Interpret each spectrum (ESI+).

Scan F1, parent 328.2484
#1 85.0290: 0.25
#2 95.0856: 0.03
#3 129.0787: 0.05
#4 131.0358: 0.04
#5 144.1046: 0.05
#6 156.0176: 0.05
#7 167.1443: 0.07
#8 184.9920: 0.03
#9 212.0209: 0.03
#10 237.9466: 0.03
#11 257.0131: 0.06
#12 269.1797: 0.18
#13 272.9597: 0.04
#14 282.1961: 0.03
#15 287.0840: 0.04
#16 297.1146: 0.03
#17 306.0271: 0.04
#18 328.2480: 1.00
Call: Likely formula C18H33NO4 ([M+H]+, ion C18H34NO4+). It comes off at 365 s.

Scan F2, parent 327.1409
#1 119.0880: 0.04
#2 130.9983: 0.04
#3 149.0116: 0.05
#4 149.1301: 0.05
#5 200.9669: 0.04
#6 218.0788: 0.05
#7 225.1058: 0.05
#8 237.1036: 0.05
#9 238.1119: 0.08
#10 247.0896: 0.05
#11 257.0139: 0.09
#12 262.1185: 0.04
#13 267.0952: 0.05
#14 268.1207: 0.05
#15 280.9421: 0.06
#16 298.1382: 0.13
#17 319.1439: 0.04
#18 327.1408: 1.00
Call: Formula: undetermined. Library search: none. It comes off at 381 s.

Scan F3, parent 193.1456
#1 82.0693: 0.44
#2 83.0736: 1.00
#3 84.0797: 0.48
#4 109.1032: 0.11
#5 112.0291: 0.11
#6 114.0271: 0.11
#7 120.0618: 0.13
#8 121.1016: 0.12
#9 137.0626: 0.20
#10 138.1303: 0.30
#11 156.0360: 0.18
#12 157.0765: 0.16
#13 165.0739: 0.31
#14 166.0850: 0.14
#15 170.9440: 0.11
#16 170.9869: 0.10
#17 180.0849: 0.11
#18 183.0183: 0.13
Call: Small ions: 121.1016 C9H13+. Formula: undetermined. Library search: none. It comes off at 385 s.

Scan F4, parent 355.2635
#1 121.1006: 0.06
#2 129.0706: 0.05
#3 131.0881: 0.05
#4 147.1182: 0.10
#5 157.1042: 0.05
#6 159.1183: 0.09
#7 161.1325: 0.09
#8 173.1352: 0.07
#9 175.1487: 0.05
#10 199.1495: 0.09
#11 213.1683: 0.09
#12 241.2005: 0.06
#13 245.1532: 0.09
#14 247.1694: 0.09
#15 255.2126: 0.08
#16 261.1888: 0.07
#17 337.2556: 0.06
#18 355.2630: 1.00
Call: The ion is C24H35O2+. It comes off at 392 s.

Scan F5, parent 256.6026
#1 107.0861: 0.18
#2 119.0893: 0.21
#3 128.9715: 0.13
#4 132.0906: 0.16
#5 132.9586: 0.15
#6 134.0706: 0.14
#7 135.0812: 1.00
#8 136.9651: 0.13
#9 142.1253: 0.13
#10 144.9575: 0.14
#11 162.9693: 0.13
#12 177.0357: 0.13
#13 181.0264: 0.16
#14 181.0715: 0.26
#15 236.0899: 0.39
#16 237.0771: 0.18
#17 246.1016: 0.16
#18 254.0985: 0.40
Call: Formula: undetermined. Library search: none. It comes off at 434 s.

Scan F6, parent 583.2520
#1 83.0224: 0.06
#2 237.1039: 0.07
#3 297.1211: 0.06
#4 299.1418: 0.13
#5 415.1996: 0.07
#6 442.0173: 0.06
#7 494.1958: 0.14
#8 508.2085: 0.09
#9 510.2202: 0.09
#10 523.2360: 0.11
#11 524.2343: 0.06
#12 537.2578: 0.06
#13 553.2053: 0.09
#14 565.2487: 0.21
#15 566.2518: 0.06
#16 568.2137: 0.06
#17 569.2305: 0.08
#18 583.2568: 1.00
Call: Ion formula probably C30H40NaO10+. It comes off at 442 s.

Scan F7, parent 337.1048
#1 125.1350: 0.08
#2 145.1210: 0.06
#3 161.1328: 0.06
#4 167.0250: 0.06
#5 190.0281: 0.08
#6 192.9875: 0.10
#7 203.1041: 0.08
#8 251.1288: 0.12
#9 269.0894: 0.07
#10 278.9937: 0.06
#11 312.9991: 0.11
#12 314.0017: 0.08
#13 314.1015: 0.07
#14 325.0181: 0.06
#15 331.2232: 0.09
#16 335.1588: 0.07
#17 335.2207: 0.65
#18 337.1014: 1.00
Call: Formula: undetermined. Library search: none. It comes off at 446 s.

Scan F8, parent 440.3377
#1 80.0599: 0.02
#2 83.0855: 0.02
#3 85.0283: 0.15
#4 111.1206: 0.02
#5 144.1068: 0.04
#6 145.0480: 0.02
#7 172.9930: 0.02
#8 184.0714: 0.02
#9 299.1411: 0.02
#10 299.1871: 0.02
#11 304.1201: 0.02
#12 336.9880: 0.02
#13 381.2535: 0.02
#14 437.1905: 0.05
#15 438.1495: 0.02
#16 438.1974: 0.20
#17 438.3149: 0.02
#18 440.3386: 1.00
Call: Ion formula probably C25H46NO5+. It comes off at 451 s.

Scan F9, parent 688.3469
#1 122.0590: 0.13
#2 140.0719: 0.19 C7H10NO2+
#3 184.0762: 0.14 C12H10NO+
#4 188.0920: 0.44 C8H14NO4+
#5 189.1025: 0.11
#6 206.0996: 0.11
#7 220.0406: 0.15
#8 224.1117: 0.11
#9 370.3311: 0.11 C22H44NO3+
#10 385.2747: 0.26
#11 586.3017: 0.15
#12 604.3047: 0.15 C32H47NO8P+ loss of CH8O4
#13 605.3154: 0.15 C32H48NO8P+•
#14 652.3021: 0.13 C33H49O11P+•
#15 652.3340: 0.13
#16 670.3376: 0.32 C33H53NO11P+ loss of H2O
#17 686.3146: 0.14
#18 688.3448: 1.00 C33H55NO12P+ precursor
Call: Likely formula C33H54NO12P ([M+H]+, ion C33H55NO12P+). A better scan would help confirm this. (p = 0.74). It comes off at 467 s.
Chance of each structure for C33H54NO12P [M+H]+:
CCC=CCC=CCC=CCC=CCC=CCC=CCCC(=O)OC(CO)COP(=O)(O)OCCNCC1(O)OCC(O)C(O)C1O (27%)
CCC=CCC=CCC=CCC=CCC=CCC=CCCC(=O)OCC(O)COP(=O)(O)OCCNCC1(O)OCC(O)C(O)C1O (24%)
something else (49%)

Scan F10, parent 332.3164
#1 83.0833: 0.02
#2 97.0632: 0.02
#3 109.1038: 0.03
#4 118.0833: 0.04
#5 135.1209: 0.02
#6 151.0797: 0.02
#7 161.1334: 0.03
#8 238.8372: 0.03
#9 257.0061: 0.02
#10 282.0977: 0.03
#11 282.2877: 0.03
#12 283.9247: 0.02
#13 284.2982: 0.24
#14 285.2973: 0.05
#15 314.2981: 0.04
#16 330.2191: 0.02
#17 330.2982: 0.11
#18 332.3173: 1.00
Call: Ion formula probably C19H42NO3+. This ion alone may not settle the call. It comes off at 470 s.

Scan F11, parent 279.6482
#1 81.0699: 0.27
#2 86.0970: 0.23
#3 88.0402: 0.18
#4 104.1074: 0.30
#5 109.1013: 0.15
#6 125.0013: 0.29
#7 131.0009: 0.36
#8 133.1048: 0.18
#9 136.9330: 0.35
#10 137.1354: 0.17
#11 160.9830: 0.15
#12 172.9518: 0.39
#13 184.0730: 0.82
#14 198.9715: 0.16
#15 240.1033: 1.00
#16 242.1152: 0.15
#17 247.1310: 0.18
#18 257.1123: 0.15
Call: Formula: undetermined. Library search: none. It comes off at 471 s.

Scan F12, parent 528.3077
#1 98.9869: 0.04
#2 105.0704: 0.04 C8H9+
#3 135.1159: 0.05
#4 142.0263: 0.04 C2H9NO4P+
#5 184.0729: 0.09 C9H12O4+•
#6 198.0555: 0.04 C12H8NO2+
#7 278.9939: 0.04
#8 337.2775: 0.06
#9 338.2707: 0.04 C20H36NO3+
#10 339.2979: 0.04
#11 340.2916: 0.04
#12 356.2940: 0.04
#13 387.2903: 0.38 C25H39O3+
#14 388.2817: 0.06
#15 510.3010: 0.17 C27H45NO6P+ loss of H2O
#16 525.3646: 0.09
#17 526.3479: 0.06
#18 528.3088: 1.00 C27H47NO7P+ precursor
Call: Ion formula probably C27H47NO7P+. Likely class: Glycerophospholipids. (p = 0.58). It comes off at 499 s.

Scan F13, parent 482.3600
#1 75.0453: 0.02
#2 86.0986: 0.05
#3 97.0661: 0.01
#4 97.1033: 0.02
#5 104.1076: 0.63 C5H14NO+
#6 105.1111: 0.04
#7 124.9997: 0.16 C2H6O4P+
#8 140.0672: 0.02
#9 181.0251: 0.07
#10 184.0745: 0.41 C5H15NO4P+
#11 185.0787: 0.01
#12 240.0971: 0.07
#13 339.2918: 0.05 C21H39O3+
#14 448.2671: 0.01
#15 462.3032: 0.02
#16 480.2292: 0.02
#17 480.3451: 0.93
#18 482.3632: 1.00 C24H53NO6P+ precursor
Call: The ion is C24H53NO6P+. Likely class: Glycerophospholipids. (p = 1.00). It comes off at 506 s.

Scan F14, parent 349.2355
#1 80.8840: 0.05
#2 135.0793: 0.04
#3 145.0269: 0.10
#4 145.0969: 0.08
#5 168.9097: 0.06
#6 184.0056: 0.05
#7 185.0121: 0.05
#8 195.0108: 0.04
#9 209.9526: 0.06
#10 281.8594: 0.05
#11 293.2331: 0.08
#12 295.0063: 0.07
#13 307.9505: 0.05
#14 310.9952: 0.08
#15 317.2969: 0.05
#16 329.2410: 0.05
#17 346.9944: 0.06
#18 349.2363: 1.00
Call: Ion formula probably C19H34NaO4+. This ion alone may not settle the call. It comes off at 512 s.

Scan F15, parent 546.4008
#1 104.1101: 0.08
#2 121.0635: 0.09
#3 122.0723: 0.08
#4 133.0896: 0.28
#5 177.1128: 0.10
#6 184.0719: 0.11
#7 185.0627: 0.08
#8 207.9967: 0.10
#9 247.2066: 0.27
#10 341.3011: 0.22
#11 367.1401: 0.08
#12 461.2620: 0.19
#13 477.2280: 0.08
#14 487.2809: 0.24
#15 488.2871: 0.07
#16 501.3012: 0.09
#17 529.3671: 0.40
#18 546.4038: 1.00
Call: Ion formula probably C29H56NO8+. It comes off at 540 s.

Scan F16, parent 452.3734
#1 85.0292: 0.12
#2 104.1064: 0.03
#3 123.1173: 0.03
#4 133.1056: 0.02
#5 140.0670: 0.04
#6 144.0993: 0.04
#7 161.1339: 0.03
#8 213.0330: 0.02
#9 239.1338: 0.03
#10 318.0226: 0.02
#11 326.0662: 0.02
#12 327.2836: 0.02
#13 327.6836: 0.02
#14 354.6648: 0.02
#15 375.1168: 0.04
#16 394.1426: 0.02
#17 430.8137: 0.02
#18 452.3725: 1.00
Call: Ion formula probably C27H50NO4+. It comes off at 543 s.

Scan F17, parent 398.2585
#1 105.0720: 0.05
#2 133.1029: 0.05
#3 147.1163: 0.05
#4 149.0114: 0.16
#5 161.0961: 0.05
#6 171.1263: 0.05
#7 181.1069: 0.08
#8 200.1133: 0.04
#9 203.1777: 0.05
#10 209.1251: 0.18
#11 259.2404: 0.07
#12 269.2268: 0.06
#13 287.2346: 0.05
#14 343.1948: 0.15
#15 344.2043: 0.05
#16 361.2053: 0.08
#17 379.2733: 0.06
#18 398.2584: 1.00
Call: Formula: undetermined. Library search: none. It comes off at 576 s.

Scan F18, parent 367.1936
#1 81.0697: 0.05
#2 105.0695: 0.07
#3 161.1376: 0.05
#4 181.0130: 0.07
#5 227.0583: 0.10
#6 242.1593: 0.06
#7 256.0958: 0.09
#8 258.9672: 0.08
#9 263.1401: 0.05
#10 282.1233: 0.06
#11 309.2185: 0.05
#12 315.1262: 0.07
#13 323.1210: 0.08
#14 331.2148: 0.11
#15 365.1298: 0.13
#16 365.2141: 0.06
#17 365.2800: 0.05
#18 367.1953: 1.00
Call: Small ions: 105.0695 C8H9+, 81.0697 C6H9+. Formula: undetermined. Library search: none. It comes off at 605 s.

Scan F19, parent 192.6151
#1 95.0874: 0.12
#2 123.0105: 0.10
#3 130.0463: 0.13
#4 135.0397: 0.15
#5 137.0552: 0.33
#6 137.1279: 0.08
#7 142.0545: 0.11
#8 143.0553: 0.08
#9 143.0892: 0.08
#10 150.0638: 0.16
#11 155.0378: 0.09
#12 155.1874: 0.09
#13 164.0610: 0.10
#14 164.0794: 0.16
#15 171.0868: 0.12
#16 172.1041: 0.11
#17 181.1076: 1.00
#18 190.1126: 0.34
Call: Formula: undetermined. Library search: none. It comes off at 610 s.

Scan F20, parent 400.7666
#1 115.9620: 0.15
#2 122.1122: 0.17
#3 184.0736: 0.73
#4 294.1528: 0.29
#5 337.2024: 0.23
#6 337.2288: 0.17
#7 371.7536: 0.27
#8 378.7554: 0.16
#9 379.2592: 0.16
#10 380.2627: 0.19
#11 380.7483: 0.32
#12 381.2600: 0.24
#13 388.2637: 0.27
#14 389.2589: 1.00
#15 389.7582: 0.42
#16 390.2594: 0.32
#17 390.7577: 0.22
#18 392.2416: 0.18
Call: Formula: undetermined. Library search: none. It comes off at 633 s.

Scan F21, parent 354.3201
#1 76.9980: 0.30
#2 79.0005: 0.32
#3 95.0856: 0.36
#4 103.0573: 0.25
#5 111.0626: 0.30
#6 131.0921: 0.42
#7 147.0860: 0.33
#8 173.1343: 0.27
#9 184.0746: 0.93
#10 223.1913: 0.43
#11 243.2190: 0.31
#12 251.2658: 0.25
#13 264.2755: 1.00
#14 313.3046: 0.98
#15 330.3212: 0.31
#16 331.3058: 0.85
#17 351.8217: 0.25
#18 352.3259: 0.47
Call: Small ions: 95.0856 C7H11+. Formula: undetermined. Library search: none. It comes off at 687 s.

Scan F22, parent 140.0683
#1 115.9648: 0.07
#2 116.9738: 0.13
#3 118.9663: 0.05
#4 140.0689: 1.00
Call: Ion formula probably C5H11NNaO2+. This ion alone may not settle the call. It comes off at 688 s.

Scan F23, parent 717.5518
#1 115.0774: 0.03
#2 117.0911: 0.07 C6H13O2+
#3 175.1385: 0.04
#4 184.0739: 1.00 C5H15NO4P+
#5 185.0835: 0.06
#6 186.1262: 0.05
#7 215.1402: 0.04 C10H19N2O3+
#8 219.2084: 0.02
#9 233.1784: 0.03
#10 244.1537: 0.02
#11 302.2130: 0.04
#12 530.3618: 0.02
#13 563.3787: 0.02
#14 575.5071: 0.14
#15 576.5063: 0.04
#16 577.5230: 0.04
#17 583.8693: 0.03
#18 717.5527: 0.33 C39H78N2O7P+ precursor
Call: Ion formula probably C39H78N2O7P+. It comes off at 698 s.

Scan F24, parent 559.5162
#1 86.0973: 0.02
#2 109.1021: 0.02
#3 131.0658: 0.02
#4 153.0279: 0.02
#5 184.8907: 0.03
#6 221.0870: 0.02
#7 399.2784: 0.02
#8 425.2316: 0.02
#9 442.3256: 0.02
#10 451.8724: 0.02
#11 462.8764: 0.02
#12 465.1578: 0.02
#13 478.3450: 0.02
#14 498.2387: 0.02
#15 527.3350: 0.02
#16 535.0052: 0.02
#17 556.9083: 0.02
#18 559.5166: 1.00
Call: The ion is C34H68N2NaO2+. This ion alone may not settle the call. It comes off at 701 s.

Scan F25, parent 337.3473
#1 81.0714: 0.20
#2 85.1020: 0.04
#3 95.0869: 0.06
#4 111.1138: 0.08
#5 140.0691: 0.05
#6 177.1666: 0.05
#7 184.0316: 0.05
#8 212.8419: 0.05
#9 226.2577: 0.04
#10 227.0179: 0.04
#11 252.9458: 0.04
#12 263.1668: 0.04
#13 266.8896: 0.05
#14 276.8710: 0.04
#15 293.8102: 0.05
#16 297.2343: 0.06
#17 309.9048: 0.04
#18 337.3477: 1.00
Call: Small ions: 95.0869 C7H11+, 85.1020 C6H13+. Formula: undetermined. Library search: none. It comes off at 731 s.

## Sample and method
Species: Mus musculus
Instrument: maXis
Material: placenta
Title: CalTech murine model autism study
Tags: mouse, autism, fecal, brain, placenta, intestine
